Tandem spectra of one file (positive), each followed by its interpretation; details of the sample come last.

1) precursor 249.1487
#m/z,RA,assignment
249.149,999,C15H21O3+ (precursor)
231.138,252,C15H19O2+ (loss of H2O)
131.034,140,
189.127,135,C13H17O+ (loss of C2H4O2)
95.049,133,C6H7O+
203.143,127,C14H19O+ (loss of CH2O2)
189.091,115,C12H13O2+ (loss of C3H8O)
119.086,90,C9H11+
145.101,86,C11H13+
231.103,81,
203.107,78,C13H15O2+ (loss of C2H6O)
161.096,74,C11H13O+ (loss of C4H8O2)
133.101,74,C10H13+
185.133,71,C14H17+ (loss of CH2O2 + H2O)
Annotation: Likely formula C15H20O3 ([M+H]+, ion C15H21O3+). Retention 7.9 min.

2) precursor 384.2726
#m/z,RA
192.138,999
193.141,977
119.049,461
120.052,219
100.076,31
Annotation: Tentative composition C24H35N2O2+. The selected precursor is its M+1 isotope peak. Retention 7.9 min.

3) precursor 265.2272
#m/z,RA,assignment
192.138,999,C12H18NO+ (loss of C4H11N)
119.049,263,C8H7O+
247.133,139,
159.117,73,
219.138,49,
205.122,47,
201.128,42,
145.101,42,C11H13+
173.133,40,C13H17+ (loss of C3H12N2O)
229.122,40,
119.086,38,
247.169,35,
187.112,32,
121.101,30,
Annotation: Tentative composition C16H29N2O+. The call may need more than this one scan. Retention 7.9 min.

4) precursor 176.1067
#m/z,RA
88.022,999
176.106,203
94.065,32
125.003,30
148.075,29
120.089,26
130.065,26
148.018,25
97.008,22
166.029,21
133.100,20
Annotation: Ion formula C11H14NO+; adduct and structure open. A better scan would help confirm this. Much of the strong signal is not assigned to this ion. Retention 7.9 min.

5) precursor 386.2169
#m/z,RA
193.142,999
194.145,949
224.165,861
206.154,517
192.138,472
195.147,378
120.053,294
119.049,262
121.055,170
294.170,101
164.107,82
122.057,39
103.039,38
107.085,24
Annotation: Tentative composition C19H32NO7+. A better scan would help confirm this. Retention 7.9 min.

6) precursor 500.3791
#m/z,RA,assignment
117.091,999,C6H13O2+
175.133,417,C9H19O3+
233.175,171,C12H25O4+
115.075,155,C6H11O2+
483.353,57,C24H51O9+ (loss of NH3)
99.080,48,C6H11O+
101.096,44,C6H13O+
251.185,37,
291.217,34,
97.065,29,
309.227,24,
192.138,24,
Annotation: [M+NH4]+ of C24H50O9, probably PPG (8), CC(O)COC(C)COC(C)COC(C)COC(C)COC(C)COC(C)COC(C)CO. Retention 7.9 min.
Candidates for C24H50O9 [M+NH4]+, with the chance of each: PPG (8), CC(O)COC(C)COC(C)COC(C)COC(C)COC(C)COC(C)COC(C)CO (77%); OCCCOCCCOCCCOCCCOCCCOCCCOCCCOCCCO (5%); CC(O)COC(C)COC(C)COC(C)COCC(C)OCC(C)OCC(C)OCC(C)O (4%); other (14%)

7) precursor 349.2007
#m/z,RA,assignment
349.201,999,C20H29O5+ (precursor)
331.191,673,C20H27O4+ (loss of H2O)
331.154,442,
313.180,431,C20H25O3+ (loss of 2 H2O)
285.185,417,C19H25O2+ (loss of CH2O2 + H2O)
332.157,385,
93.070,329,C7H9+
171.117,321,C13H15+
107.086,319,C8H11+
285.149,306,C18H21O3+ (loss of C2H8O2)
119.086,292,C9H11+
159.117,285,C12H15+
257.153,285,C17H21O2+ (loss of C3H8O3)
303.160,279,C18H23O4+ (loss of C2H6O)
Annotation: Likely formula C20H28O5 ([M+H]+, ion C20H29O5+). Retention 8.0 min.

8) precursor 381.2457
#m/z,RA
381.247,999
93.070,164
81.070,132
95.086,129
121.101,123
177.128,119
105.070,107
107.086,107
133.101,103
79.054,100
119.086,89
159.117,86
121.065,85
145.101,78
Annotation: Fragments with one fitting formula: 159.117 C12H15+, 145.101 C11H13+, 133.101 C10H13+, 121.101 C9H13+, 121.065 C8H9O+, 119.086 C9H11+, 107.086 C8H11+, 105.070 C8H9+, 95.086 C7H11+, 93.070 C7H9+, 81.070 C6H9+, 79.054 C6H7+. Tentative formulas, best first: C22H37O3S+, score 0.44. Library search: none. Retention 8.0 min.

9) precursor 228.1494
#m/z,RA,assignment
228.151,999,C14H18N3+ (precursor)
184.112,197,C13H14N+ (loss of CH4N2)
129.070,111,C10H9+ (loss of C4H9N3)
95.085,108,C7H11+
109.101,90,C8H13+
211.097,90,
81.070,57,C6H9+
210.223,54,
84.081,53,C5H10N+
83.086,50,C6H11+
163.941,46,
97.102,38,C7H13+
150.100,33,
211.123,32,C14H15N2+ (loss of NH3)
Annotation: Tentative composition C14H18N3+. Retention 8.0 min.

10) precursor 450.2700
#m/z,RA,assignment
227.128,999,C12H19O4+
415.233,636,C21H35O8+ (loss of H2O + NH3)
245.139,426,C12H21O5+
125.096,400,C8H13O+
189.112,377,C9H17O4+
97.101,279,C7H13+
397.223,201,C21H33O7+ (loss of 2 H2O + NH3)
171.102,168,C9H15O3+
107.086,84,C8H11+
83.086,55,C6H11+
135.080,54,C9H11O+
153.091,49,C9H13O2+
93.070,37,
81.070,34,
Annotation: Tentative composition C21H40NO9+. Retention 8.1 min.

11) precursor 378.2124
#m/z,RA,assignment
215.128,999,C11H19O4+
143.070,703,C7H11O3+
161.081,675,C7H13O4+
111.044,658,C6H7O2+
201.112,344,C10H17O4+
129.055,338,C6H9O3+
361.166,268,
115.075,263,C6H11O2+
343.154,235,
315.159,183,
343.191,175,
183.102,168,C10H15O3+
101.060,132,C5H9O2+
83.049,116,C5H7O+
Annotation: [M+NH4]+ of C17H28O8; a weak lead is 9-[2-(5-carboxypentanoyloxy)ethoxy]-9-oxononanoic acid, O=C(O)CCCCCCCC(=O)OCCOC(=O)CCCCC(=O)O or something close to it. Retention 8.1 min.

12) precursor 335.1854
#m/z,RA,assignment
335.185,999,C19H27O5+ (precursor)
317.212,614,
317.175,608,C19H25O4+ (loss of H2O)
299.201,440,
271.170,413,C18H23O2+ (loss of CH2O2 + H2O)
159.117,406,C12H15+
95.086,405,C7H11+
257.154,395,C17H21O2+ (loss of C2H6O3)
171.117,346,C13H15+
119.086,340,C9H11+
299.164,331,C19H23O3+ (loss of 2 H2O)
107.086,327,C8H11+
173.133,326,C13H17+
121.101,324,C9H13+
Annotation: Ion formula C19H27O5+; adduct and structure open. Retention 8.1 min.

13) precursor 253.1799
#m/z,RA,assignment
221.154,999,C14H21O2+ (loss of CH4O)
177.127,363,C12H17O+ (loss of C3H8O2)
211.052,318,
193.159,284,C13H21O+ (loss of C2H4O2)
159.117,270,C12H15+ (loss of C3H10O3)
119.086,255,C9H11+
173.133,253,C13H17+ (loss of C2H8O3)
133.101,239,C10H13+
147.117,216,C11H15+
95.086,198,C7H11+
107.086,186,C8H11+
235.133,184,
235.169,177,C15H23O2+ (loss of H2O)
207.138,173,C13H19O2+ (loss of C2H6O)
Annotation: Likely formula C15H24O3 ([M+H]+, ion C15H25O3+). Retention 8.1 min.

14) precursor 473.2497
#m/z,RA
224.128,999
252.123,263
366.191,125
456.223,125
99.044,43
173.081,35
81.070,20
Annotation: Mass differences fit NH3 to 456.223. Tentative formulas, best first: C22H37N2O9+, score 0.80; C23H41N2O4S2+, score 0.15. Assuming C22H37N2O9+: assigned ions: 456.223 C22H34NO9+, 366.191 C19H28NO6+, 252.123 C13H18NO4+, 224.128 C12H18NO3+, 99.044 C5H7O2+. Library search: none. Retention 8.1 min.

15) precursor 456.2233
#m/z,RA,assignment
224.128,999,C12H18NO3+
243.171,192,
252.123,174,C13H18NO4+
99.044,129,C5H7O2+
146.118,105,
421.228,86,
93.070,69,C7H9+
121.101,68,C9H13+
109.065,66,C7H9O+
95.086,65,C7H11+
107.086,61,C8H11+
109.101,58,C8H13+
145.101,56,C11H13+
123.081,55,C8H11O+
Annotation: Tentative composition C22H34NO9+. Retention 8.2 min.

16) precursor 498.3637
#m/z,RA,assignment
115.075,999,C6H11O2+
117.091,513,C6H13O2+
175.133,223,C9H19O3+
97.065,219,C6H9O+
233.175,85,C12H25O4+
135.117,61,C10H15+
95.085,58,C7H11+
109.065,52,C7H9O+
123.080,49,C8H11O+
81.070,48,C6H9+
463.236,47,
109.101,46,C8H13+
107.086,46,C8H11+
173.118,45,C9H17O3+
Annotation: Likely formula C24H48O9 ([M+NH4]+, ion C24H52NO9+). Retention 8.2 min.

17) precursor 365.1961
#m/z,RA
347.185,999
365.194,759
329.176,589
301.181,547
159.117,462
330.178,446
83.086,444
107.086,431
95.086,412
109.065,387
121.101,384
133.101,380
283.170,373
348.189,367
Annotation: Mass differences fit H2O to 347.185, CH2O2 + H2O to 301.181. Fragments with one fitting formula: 159.117 C12H15+, 133.101 C10H13+, 121.101 C9H13+, 109.065 C7H9O+, 107.086 C8H11+, 95.086 C7H11+, 83.086 C6H11+. No confident formula. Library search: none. Retention 8.2 min.

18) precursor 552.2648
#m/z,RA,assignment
155.070,999,C8H11O3+
87.044,404,C4H7O2+
259.118,291,C12H19O6+
173.081,226,C8H13O4+
191.092,113,C8H15O5+
345.155,113,C16H25O8+
241.107,97,C12H17O5+
277.128,88,C12H21O7+
105.055,70,C4H9O3+
363.165,66,C16H27O9+
Annotation: [M+NH4]+ of C24H38O13, probably CC(O)CC(=O)OC(C)CC(=O)OC(C)CC(=O)OC(C)CC(=O)OC(C)CC(=O)OC(C)CC(=O)O. Retention 8.2 min.
Candidates for C24H38O13 [M+NH4]+, with the chance of each: CC(O)CC(=O)OC(C)CC(=O)OC(C)CC(=O)OC(C)CC(=O)OC(C)CC(=O)OC(C)CC(=O)O (76%); other (24%)

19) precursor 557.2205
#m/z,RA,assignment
557.220,999,C24H38NaO13+ (precursor)
281.100,410,C12H18NaO6+
195.063,277,C8H12NaO4+
367.136,246,C16H24NaO8+
299.110,203,C12H20NaO7+
385.147,143,C16H26NaO9+
213.074,133,C8H14NaO5+
453.173,103,C20H30NaO10+
471.185,74,C20H32NaO11+ (loss of C4H6O2)
95.085,22,C7H11+
107.085,22,C8H11+
119.085,21,C9H11+
81.070,18,C6H9+
93.070,17,C7H9+
Annotation: [M+Na]+ of C24H38O13, probably CC(O)CC(=O)OC(C)CC(=O)OC(C)CC(=O)OC(C)CC(=O)OC(C)CC(=O)OC(C)CC(=O)O. Retention 8.2 min.
Candidates for C24H38O13 [M+Na]+, with the chance of each: CC(O)CC(=O)OC(C)CC(=O)OC(C)CC(=O)OC(C)CC(=O)OC(C)CC(=O)OC(C)CC(=O)O (78%); other (22%)

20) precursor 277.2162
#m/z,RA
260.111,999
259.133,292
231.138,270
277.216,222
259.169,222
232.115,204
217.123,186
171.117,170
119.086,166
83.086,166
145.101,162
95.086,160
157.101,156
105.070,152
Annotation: Likely formula C18H28O2 ([M+H]+, ion C18H29O2+). Retention 8.3 min.

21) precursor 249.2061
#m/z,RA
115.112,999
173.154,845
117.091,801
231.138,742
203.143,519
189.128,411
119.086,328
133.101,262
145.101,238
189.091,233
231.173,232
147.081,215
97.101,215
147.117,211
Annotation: Likely formula C13H28O4 ([M+H]+, ion C13H29O4+). Retention 8.3 min.

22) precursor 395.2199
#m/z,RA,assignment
291.196,999,C18H27O3+
305.211,511,C19H29O3+ (loss of H7ClO3)
273.185,476,C18H25O2+
81.070,405,C6H9+
121.101,331,C9H13+
123.080,321,C8H11O+
149.096,316,C10H13O+
109.065,297,C7H9O+
107.086,295,C8H11+
93.070,287,C7H9+
145.101,277,C11H13+
95.049,269,C6H7O+
95.086,266,C7H11+
105.070,252,C8H9+
Annotation: Tentative composition C19H36ClO6+. This ion alone may not settle the call. Retention 8.3 min.

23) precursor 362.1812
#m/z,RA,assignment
155.070,999,C8H11O3+
345.155,235,C16H25O8+ (loss of NH3)
259.118,194,C12H19O6+
87.044,162,C4H7O2+
173.081,111,C8H13O4+
241.107,110,C12H17O5+
327.159,39,
262.119,35,
143.071,30,
299.165,29,
120.056,26,
281.156,25,
Annotation: Tentatively CC1CC(=O)OC(C)CC(=O)OC(C)CC(=O)OC(C)CC(=O)O1 (C16H24O8, [M+NH4]+). Retention 8.3 min.
Candidates for C16H24O8 [M+NH4]+, with the chance of each: CC1CC(=O)OC(C)CC(=O)OC(C)CC(=O)OC(C)CC(=O)O1 (53%); other (47%)

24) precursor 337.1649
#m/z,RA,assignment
337.164,999,C18H25O6+ (precursor)
319.190,871,
153.055,811,C8H9O3+
107.086,748,C8H11+
83.049,744,C5H7O+
237.111,698,
133.101,668,C10H13+
301.180,609,
109.065,586,C7H9O+
273.185,578,
159.117,568,C12H15+
95.086,566,C7H11+
145.101,547,C11H13+
109.101,546,C8H13+
Annotation: Likely formula C18H24O6 ([M+H]+, ion C18H25O6+). Retention 8.3 min.

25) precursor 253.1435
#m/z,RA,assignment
206.118,999,
253.143,801,C14H21O4+ (precursor)
207.139,679,C13H19O2+ (loss of CH2O2)
197.081,453,C10H13O4+ (loss of C4H8)
179.070,198,C10H11O3+ (loss of C4H10O)
235.133,134,C14H19O3+ (loss of H2O)
109.065,114,C7H9O+
127.075,108,C7H11O2+
151.076,98,C9H11O2+
155.071,87,C8H11O3+ (loss of C6H10O)
133.029,79,C8H5O2+
133.101,77,C10H13+
107.086,75,C8H11+
178.123,73,
Annotation: Likely formula C14H20O4 ([M+H]+, ion C14H21O4+). Retention 8.3 min.

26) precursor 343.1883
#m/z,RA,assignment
98.984,999,H4O4P+
243.099,940,C8H20O6P+
143.010,859,C2H8O5P+
83.086,538,C6H11+
101.096,405,C6H13O+
125.000,366,C2H6O4P+
343.191,307,C14H32O7P+ (precursor)
199.073,295,C6H16O5P+
89.060,125,C4H9O2+
109.101,100,C8H13+
311.198,91,
325.215,88,
153.091,84,C9H13O2+
187.037,83,C4H12O6P+
Annotation: Tentatively bis(2-butoxyethyl) 2-hydroxyethyl phosphate, CCCCOCCOP(=O)(OCCO)OCCOCCCC (C14H31O7P, [M+H]+). Likely class: Organic phosphoric acids and derivatives. Retention 8.3 min.
Candidates for C14H31O7P [M+H]+, with the chance of each: bis(2-butoxyethyl) 2-hydroxyethyl phosphate, CCCCOCCOP(=O)(OCCO)OCCOCCCC (61%); CCCCOCCOCCOP(=O)(O)OCCOCCCC (in silico) (5%); other (34%)

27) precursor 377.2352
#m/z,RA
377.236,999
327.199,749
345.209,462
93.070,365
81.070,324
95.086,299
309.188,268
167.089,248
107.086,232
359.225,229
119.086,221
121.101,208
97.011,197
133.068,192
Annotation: Mass differences fit H2O to 359.225, CH4O to 345.209. Fragments with one fitting formula: 121.101 C9H13+, 119.086 C9H11+, 107.086 C8H11+, 95.086 C7H11+, 93.070 C7H9+, 81.070 C6H9+. No confident formula. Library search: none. Retention 8.4 min.

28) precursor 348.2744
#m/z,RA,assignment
295.227,999,C18H31O3+ (loss of 2 H2O + NH3)
277.216,519,C18H29O2+ (loss of H9NO3)
113.096,326,C7H13O+
185.117,281,C10H17O3+
85.101,279,C6H13+
313.237,214,C18H33O4+ (loss of H2O + NH3)
139.112,164,C9H15O+
121.101,158,C9H13+
165.128,156,C11H17O+
95.086,153,C7H11+
81.070,125,C6H9+
189.112,124,C9H17O4+
147.117,114,C11H15+
149.096,97,C10H13O+
Annotation: A weak lead: FA 18:1;O3, C18H34O5, [M+NH4]+. Retention 8.4 min.

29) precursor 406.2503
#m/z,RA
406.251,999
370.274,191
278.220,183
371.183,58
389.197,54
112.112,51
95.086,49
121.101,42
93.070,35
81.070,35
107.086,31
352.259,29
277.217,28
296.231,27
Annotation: Mass differences fit HCl to 370.274. Fragments with one fitting formula: 121.101 C9H13+, 112.112 C7H14N+, 107.086 C8H11+, 95.086 C7H11+, 93.070 C7H9+, 81.070 C6H9+. No confident formula. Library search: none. Retention 8.4 min.

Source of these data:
Source given for the study: environmental samples
Mass spectrometer: Q Exactive
Study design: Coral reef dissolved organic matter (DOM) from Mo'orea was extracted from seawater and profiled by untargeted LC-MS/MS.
Method: Q Exactive LC-MS/MS, PPL extract
Material: seawater DOM (PPL extract)
Setting: coral reef, Mo'orea
Project: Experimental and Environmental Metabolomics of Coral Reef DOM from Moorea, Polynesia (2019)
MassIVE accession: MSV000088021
